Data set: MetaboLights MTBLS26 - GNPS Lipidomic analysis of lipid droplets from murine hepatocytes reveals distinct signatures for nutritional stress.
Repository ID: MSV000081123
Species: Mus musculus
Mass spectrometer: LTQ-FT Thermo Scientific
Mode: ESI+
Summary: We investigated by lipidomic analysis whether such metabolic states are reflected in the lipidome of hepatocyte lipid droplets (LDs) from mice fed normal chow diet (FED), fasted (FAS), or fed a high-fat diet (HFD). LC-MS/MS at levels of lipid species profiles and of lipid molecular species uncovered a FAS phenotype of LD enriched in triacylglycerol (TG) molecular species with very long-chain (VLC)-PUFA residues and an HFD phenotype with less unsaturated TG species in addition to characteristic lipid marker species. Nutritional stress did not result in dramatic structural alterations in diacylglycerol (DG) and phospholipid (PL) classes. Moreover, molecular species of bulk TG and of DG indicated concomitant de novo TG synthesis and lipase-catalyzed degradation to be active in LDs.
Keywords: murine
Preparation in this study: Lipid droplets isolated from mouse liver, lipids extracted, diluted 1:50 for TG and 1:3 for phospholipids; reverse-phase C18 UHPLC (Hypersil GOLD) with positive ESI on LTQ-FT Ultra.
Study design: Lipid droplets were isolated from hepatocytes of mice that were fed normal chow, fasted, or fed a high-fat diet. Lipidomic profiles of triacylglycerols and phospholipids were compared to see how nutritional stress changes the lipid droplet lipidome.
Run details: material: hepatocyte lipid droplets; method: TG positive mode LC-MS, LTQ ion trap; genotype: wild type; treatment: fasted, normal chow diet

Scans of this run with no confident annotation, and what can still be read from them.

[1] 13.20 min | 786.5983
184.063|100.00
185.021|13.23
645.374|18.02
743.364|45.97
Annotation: Tentative composition C44H85NO8P+. Much of the strong signal is not assigned to this ion.

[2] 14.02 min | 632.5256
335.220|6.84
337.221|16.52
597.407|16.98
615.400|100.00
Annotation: Tentative composition C39H70NO5+. Much of the strong signal is not assigned to this ion.

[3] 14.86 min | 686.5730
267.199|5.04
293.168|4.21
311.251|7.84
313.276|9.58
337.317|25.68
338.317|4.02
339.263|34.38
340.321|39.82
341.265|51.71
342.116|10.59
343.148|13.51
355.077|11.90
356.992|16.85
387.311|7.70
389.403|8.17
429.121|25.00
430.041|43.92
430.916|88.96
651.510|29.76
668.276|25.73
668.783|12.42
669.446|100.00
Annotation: Tentative composition C43H76NO5+. Much of the strong signal is not assigned to this ion.
